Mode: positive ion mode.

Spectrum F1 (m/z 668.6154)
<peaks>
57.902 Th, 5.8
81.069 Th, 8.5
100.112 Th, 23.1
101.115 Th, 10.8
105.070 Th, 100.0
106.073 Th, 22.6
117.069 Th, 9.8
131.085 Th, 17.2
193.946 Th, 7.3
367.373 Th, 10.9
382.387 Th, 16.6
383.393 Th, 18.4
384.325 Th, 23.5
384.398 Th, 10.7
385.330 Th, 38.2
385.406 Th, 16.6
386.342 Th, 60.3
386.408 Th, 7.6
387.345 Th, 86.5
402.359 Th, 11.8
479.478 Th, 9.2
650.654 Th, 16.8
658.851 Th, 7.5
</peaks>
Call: Tentative formulas, best first: C41H82NO5+ (score 0.32, explains 56%). Small ions: 131.085 C10H11+, 117.069 C9H9+, 105.070 C8H9+, 100.112 C6H14N+, 81.069 C6H9+. RT 1484 s.

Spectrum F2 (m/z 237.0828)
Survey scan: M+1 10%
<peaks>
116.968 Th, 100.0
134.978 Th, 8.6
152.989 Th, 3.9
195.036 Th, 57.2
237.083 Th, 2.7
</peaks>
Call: Reads as calcium adduct ion (CaC8H21O3S+). (p = 0.93). RT 1486 s.

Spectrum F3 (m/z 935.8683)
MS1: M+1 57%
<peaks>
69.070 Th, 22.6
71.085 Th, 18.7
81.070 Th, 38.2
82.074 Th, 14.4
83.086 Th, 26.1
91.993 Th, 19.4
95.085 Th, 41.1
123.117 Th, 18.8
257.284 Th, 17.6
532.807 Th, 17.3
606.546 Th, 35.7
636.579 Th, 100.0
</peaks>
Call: Small ions: 123.117 C9H15+, 95.085 C7H11+, 83.086 C6H11+, 81.070 C6H9+, 71.085 C5H11+, 69.070 C5H9+. RT 1487 s.

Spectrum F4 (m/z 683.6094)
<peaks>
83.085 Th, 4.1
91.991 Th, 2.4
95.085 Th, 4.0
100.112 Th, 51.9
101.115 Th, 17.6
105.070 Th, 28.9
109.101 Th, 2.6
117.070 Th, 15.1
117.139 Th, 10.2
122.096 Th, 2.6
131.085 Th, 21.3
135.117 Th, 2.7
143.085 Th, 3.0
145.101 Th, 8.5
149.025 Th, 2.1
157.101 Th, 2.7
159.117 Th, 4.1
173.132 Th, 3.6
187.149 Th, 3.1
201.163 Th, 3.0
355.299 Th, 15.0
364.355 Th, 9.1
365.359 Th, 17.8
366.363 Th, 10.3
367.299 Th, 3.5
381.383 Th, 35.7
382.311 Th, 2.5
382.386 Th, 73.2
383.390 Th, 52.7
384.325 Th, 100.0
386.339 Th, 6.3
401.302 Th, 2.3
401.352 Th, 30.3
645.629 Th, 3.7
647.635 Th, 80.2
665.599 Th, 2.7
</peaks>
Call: Neutral losses: HCl to 647.635. Small ions: 145.101 C11H13+, 131.085 C10H11+, 117.139 C6H17N2+, 117.070 C9H9+, 105.070 C8H9+, 100.112 C6H14N+. The spectrum may be mixed. RT 1490 s.

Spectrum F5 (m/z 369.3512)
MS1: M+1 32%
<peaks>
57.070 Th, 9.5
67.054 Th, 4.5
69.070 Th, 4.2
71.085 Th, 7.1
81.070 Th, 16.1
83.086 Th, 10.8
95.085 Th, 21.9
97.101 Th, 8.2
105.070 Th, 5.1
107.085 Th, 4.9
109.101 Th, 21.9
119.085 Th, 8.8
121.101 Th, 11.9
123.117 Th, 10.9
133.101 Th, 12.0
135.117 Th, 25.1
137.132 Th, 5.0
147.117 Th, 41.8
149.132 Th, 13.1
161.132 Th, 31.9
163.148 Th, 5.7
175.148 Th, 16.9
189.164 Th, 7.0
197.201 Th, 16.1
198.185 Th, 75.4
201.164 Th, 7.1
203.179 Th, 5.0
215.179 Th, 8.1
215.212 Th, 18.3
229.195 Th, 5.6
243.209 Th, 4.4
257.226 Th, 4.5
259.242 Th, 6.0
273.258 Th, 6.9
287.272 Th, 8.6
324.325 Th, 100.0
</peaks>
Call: Ion formula C27H45+; adduct and structure open. Likely class: Steroids and steroid derivatives. (p = 1.00). RT 1491 s.
Peak assignments: 57.070 C4H9+; 67.054 C5H7+; 69.070 C5H9+; 71.085 C5H11+; 81.070 C6H9+; 83.086 C6H11+; 95.085 C7H11+; 97.101 C7H13+; 105.070 C8H9+; 107.085 C8H11+; 109.101 C8H13+; 119.085 C9H11+; 121.101 C9H13+; 123.117 C9H15+; 133.101 C10H13+; 135.117 C10H15+; 137.132 C10H17+; 147.117 C11H15+; 149.132 C11H17+; 161.132 C12H17+; 163.148 C12H19+; 175.148 C13H19+; 189.164 C14H21+; 201.164 C15H21+; 203.179 C15H23+; 215.179 C16H23+; 229.195 C17H25+; 257.226 C19H29+; 259.242 C19H31+; 273.258 C20H33+ (loss of C7H12); 287.272 C21H35+ (loss of C6H10)
Chance of each structure: Cholesterol, CC(C)CCCC(C)C1CCC2C3CC=C4CC(O)CCC4(C)C3CCC12C as [M+H-H2O]+ (0.29); 5-beta-cholestan-3-beta,6-beta-diol, CC(C)CCCC(C)C1CCC2C3CC(O)C4CC(O)CCC4(C)C3CCC12C as [M+H-2H2O]+ (0.10); CC(C)CCCC(C)C1CCC2C3CCC4CC(O)CC(O)C4(C)C3CCC12C as [M+H-2H2O]+ (0.05); 5beta-cholestane-3alpha,7alpha-diol, CC(C)CCCC(C)C1CCC2C3C(O)CC4CC(O)CCC4(C)C3CCC12C as [M+H-2H2O]+ (0.04); 5alpha-Hydroxycholesterol, CC(C)CCCC(C)C1CCC2C3CCC4(O)CC(O)CCC4(C)C3CCC12C as [M+H-2H2O]+ (0.03); something else (0.49)

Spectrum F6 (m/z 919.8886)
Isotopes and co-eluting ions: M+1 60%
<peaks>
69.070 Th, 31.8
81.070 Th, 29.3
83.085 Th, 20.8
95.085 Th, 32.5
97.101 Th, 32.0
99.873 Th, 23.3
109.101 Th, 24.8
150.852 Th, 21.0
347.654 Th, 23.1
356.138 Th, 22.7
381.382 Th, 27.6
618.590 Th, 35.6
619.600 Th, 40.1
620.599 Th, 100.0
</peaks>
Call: Small ions: 109.101 C8H13+, 97.101 C7H13+, 95.085 C7H11+, 83.085 C6H11+, 81.070 C6H9+, 69.070 C5H9+. RT 1495 s.

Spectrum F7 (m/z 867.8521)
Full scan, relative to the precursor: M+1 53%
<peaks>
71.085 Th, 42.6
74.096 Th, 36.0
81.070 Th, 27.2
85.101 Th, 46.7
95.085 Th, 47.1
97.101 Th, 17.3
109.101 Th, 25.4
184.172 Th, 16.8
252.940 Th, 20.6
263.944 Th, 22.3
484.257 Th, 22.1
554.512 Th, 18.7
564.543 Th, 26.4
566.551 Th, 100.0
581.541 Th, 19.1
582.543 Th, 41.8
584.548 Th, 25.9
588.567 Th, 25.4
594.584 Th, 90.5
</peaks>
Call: Small ions: 109.101 C8H13+, 97.101 C7H13+, 95.085 C7H11+, 85.101 C6H13+, 81.070 C6H9+, 74.096 C4H12N+, 71.085 C5H11+. RT 1499 s.

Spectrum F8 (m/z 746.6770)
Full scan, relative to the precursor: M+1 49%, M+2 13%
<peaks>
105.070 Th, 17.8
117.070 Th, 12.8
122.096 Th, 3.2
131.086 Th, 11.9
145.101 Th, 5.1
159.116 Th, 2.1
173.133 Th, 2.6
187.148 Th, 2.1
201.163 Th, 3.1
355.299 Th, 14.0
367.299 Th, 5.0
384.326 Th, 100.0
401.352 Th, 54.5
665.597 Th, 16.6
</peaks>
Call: Tentative formulas, best first: C46H88N3O4+ (score 0.28, explains 98%). Small ions: 145.101 C11H13+, 131.086 C10H11+, 117.070 C9H9+, 105.070 C8H9+. RT 1502 s.

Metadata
Sample origin: Homo sapiens
Instrument: Thermo Q Exactive Orbitrap
Genotype: wild type
Strain: A549
Time: 24 hours
Material: lung cancer cells
Method: reversed phase C30, positive mode
This injection: chromatography: Reversed phase; Phenomenex Kinetex C18 (150 x 2.1mm,2.6um)
Dataset: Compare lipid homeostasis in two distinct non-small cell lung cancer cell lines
